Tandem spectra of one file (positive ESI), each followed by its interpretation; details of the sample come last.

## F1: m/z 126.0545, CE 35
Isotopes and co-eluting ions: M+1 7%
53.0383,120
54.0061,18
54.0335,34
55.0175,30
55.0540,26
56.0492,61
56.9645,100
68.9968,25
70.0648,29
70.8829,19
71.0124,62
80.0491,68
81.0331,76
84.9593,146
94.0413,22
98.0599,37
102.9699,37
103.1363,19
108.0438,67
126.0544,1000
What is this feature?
Fragment formulas: 81.0331 C5H5O+, 53.0383 C4H5+. Likely formula C6H7NO2 ([M+H]+, ion C6H8NO2+). Confidence 0.79. tR 498 s.
Possible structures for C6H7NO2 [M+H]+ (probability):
- 7-methyl-4H-1,4-oxazepin-5-one, CC1=CC(=O)NC=CO1 9%
- 2-methyl-4H-1,4-oxazepin-5-one, CC1=CNC(=O)C=CO1 6%
- Cc1occc(=O)c1N (in silico) 4%
- 2-methyl-1,4-oxazepin-6-ol, CC1=CN=CC(O)=CO1 3%
- Cc1c(N)occc1=O (in silico) 3%
- other 75%

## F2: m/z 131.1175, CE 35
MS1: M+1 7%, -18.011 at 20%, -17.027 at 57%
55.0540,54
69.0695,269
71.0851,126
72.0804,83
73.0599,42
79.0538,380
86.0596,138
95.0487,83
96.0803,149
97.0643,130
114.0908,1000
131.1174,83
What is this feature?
Fragment formulas: 114.0908 C6H12NO+, 96.0803 C6H10N+, 86.0596 C4H8NO+, 69.0695 C5H9+. Tentatively epsilon-aminocaproamide, NCCCCCC(N)=O (C6H14N2O, [M+H]+). Confidence 0.56. tR 498 s.
Possible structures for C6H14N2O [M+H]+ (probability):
- epsilon-aminocaproamide, NCCCCCC(N)=O 56%
- other 44%

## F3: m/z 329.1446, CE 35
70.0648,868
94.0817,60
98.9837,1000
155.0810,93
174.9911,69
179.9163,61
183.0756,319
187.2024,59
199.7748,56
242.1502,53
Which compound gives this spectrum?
Fragment formulas: 183.0756 C8H11N2O3+, 70.0648 C4H8N+. Ion formula probably C13H21N4O6+. Confidence 0.58. The spectrum may be mixed. tR 499 s.
Possible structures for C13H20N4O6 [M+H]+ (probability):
- CC(NC(=O)C1CCCN1C(=O)CNC=O)C(=O)NCC(=O)O (in silico) 15%
- other 85%

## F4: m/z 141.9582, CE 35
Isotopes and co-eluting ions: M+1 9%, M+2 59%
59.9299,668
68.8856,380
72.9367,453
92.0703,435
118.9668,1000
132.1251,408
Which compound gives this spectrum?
Likely inorganic or metal-containing ion. Confidence 0.80. tR 500 s.

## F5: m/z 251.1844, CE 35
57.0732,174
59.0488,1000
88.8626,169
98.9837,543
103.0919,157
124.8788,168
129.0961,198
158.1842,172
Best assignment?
Ion formula probably C12H27O5+. Much of the strong signal is not assigned to this ion. tR 500 s.

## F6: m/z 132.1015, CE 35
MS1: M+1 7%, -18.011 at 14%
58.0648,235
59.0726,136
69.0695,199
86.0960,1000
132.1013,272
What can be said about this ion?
Main product ions: 86.0960 C5H12N+, 69.0695 C5H9+, 58.0648 C3H8N+. Tentatively Isoleucine, CCC(C)C(N)C(=O)O or a related isomer (C6H13NO2, [M+H]+). Confidence 0.51. tR 501 s.
Possible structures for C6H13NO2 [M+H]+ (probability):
- Isoleucine, CCC(C)C(N)C(=O)O 51%
- Leucine, CC(C)CC(N)C(=O)O 9%
- Norleucine, CCCCC(N)C(=O)O 3%
- other 37%

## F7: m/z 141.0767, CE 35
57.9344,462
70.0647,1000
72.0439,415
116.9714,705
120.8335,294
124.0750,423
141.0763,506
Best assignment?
Fragment formulas: 72.0439 C3H6NO+, 70.0647 C4H8N+. Ion formula probably C5H9N4O+. The spectrum may be mixed. tR 501 s.

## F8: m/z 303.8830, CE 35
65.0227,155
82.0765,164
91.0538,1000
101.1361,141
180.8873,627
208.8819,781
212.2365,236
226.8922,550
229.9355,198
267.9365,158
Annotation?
Likely inorganic or metal-containing ion. Confidence 0.80. The spectrum may be mixed. tR 501 s.

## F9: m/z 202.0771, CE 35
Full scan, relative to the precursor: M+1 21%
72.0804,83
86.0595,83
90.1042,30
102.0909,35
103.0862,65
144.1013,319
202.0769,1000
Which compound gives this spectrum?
Unknown. tR 502 s.

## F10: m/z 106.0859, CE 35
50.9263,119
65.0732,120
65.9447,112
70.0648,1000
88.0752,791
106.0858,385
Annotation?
Fragment formulas: 88.0752 C4H10NO+, 70.0648 C4H8N+. Likely formula C4H11NO2 ([M+H]+, ion C4H12NO2+). Confidence 0.87. tR 502 s.
Possible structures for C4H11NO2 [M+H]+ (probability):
- Diethanolamine, OCCNCCO 43%
- 1-[hydroxy(methyl)amino]propan-2-ol, CC(O)CN(C)O 9%
- 1-amino-2-methylpropane-1,2-diol, CC(C)(O)C(N)O 3%
- other 45%

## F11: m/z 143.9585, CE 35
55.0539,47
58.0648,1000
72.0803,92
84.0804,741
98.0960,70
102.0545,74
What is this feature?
Not annotated. The spectrum may be mixed. tR 504 s.

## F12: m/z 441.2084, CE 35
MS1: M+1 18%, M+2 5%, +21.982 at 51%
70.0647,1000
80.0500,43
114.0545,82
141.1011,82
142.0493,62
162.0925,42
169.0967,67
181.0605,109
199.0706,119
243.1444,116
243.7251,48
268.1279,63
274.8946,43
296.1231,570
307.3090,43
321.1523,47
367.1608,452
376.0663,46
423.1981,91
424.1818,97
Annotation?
Ion formula probably C18H29N6O7+. Another ion of the same compound would help confirm this. Confidence 0.74. tR 505 s.

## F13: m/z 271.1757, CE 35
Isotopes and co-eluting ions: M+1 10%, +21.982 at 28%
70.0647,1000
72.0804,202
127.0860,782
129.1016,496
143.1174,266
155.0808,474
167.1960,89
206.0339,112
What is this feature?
Fragments: 155.0808 C7H11N2O2+, 129.1016 C6H13N2O+, 127.0860 C6H11N2O+, 70.0647 C4H8N+. Likely formula C12H22N4O3 ([M+H]+, ion C12H23N4O3+). Confidence 0.88. tR 505 s.
Possible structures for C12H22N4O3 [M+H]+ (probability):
- CC(C)C(NC(=O)CNC(=O)C1CCCN1)C(N)=O (in silico) 9%
- CC(C)C(NC(=O)C1CCCN1C(=O)CN)C(N)=O (in silico) 6%
- other 85%

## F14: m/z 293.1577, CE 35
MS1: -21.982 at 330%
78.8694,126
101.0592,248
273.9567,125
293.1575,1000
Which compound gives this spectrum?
Composition C12H22N4NaO3+; not identified further. Another ion of the same compound would help confirm this. tR 507 s.

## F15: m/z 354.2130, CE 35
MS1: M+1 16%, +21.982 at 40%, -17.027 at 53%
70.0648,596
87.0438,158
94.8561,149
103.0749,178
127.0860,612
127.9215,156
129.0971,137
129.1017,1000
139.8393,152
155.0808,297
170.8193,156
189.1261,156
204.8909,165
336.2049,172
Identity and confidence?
Likely formula C16H27N5O4 ([M+H]+, ion C16H28N5O4+). A better scan would help confirm this. Confidence 0.89. tR 507 s.
Possible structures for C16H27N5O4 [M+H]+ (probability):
- CC(NC(=O)C1CCCN1C(=O)CN)C(=O)NCC(=O)N1CCCC1 (in silico) 8%
- CNC(=O)C1CCCN1C(=O)C(C)NC(=O)C1CCCN1C(=O)CN (in silico) 3%
- other 89%

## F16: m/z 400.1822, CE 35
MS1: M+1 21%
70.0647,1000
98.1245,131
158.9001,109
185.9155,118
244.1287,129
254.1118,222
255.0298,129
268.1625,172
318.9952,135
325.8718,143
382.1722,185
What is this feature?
Likely formula C16H25N5O7 ([M+H]+, ion C16H26N5O7+). A better scan would help confirm this. Confidence 0.71. tR 507 s.

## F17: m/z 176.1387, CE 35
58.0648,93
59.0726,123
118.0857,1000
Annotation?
Peaks explained: 118.0857 C5H12NO2+, 58.0648 C3H8N+. Ion formula probably C7H18N3O2+. Confidence 0.84. tR 508 s.

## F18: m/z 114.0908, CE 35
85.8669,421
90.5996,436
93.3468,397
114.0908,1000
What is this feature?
Composition C6H12NO+; not identified further. A better scan would help confirm this. The spectrum may be mixed. tR 508 s.

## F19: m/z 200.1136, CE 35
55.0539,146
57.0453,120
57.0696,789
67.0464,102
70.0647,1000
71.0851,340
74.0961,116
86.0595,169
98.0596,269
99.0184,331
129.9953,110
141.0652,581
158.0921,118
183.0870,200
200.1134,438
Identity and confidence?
Fragment formulas: 183.0870 C7H11N4O2+, 141.0652 C6H9N2O2+, 99.0184 C3H3N2O2+, 98.0596 C5H8NO+, 70.0647 C4H8N+, 57.0696 C4H9+. Likely formula C7H13N5O2 ([M+H]+, ion C7H14N5O2+). Confidence 0.77. The spectrum may be mixed. tR 509 s.
Possible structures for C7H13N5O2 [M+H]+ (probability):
- 2-[3-(2,5-dioxoimidazolidin-4-yl)propyl]guanidine, NC(N)=NCCCC1NC(=O)NC1=O 30%
- other 70%

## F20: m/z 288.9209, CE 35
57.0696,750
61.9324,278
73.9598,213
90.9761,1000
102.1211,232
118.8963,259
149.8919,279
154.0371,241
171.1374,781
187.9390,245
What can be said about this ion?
Unknown. tR 509 s.

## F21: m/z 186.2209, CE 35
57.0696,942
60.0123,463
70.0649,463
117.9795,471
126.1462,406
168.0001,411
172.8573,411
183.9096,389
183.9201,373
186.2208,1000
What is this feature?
Composition C12H28N+; not identified further. Much of the strong signal is not assigned to this ion. tR 510 s.

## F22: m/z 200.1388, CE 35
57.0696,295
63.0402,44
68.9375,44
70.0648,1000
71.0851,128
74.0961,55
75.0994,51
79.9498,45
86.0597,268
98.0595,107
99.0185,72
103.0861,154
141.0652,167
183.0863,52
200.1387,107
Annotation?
Main product ions: 86.0597 C4H8NO+, 70.0648 C4H8N+, 57.0696 C4H9+. Likely formula C9H17N3O2 ([M+H]+, ion C9H18N3O2+). Class: Carboxylic acids and derivatives. Confidence 0.87. The spectrum may be mixed. tR 510 s.
Possible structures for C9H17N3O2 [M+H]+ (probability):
- N-(4-amino-4-oxobutyl)pyrrolidine-2-carboxamide, NC(=O)CCCNC(=O)C1CCCN1 19%
- 2-amino-N-(4-amino-4-oxobutyl)pent-4-enamide, C=CCC(N)C(=O)NCCCC(N)=O 4%
- other 77%

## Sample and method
Source: Homo sapiens
Mass spectrometer: Obitrap ID-X Tribrid
Sample metadata: clinical group: deceased body donor; time: 2-10 days (fresh, pre-placement); decomposition stage: Fresh; material: tibial bone; method: HILIC, positive ESI, metabolomics
Dataset: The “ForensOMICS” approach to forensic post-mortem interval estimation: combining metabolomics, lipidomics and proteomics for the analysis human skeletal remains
